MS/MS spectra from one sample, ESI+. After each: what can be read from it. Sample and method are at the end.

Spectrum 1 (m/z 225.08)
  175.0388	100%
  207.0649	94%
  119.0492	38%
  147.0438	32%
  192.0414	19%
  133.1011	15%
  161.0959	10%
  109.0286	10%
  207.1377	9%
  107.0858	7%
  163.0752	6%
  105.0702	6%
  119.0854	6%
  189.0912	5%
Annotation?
Low-mass fragments fit 133.1011 C10H13+, 119.0854 C9H11+, 107.0858 C8H11+, 105.0702 C8H9+. Observed at 190 s.

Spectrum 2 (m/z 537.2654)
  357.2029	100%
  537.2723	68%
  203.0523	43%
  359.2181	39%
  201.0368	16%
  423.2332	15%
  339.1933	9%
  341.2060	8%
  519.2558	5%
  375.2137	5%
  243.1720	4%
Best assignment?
Unknown. Observed at 191 s.

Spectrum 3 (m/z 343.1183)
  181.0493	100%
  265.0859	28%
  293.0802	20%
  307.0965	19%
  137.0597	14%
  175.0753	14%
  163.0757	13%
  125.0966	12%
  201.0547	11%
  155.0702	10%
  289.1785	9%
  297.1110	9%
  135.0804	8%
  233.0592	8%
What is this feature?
Low-mass fragments fit 155.0702 C8H11O3+, 135.0804 C9H11O+, 125.0966 C8H13O+. Observed at 192 s.

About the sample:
Listed for the study as a whole: Homo sapiens, Felis catus
Acquired on: qExactive
Extract: 70% methanol swab extract
Method: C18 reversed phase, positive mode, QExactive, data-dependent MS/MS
Study: Fermentation Festival Samples GNPS
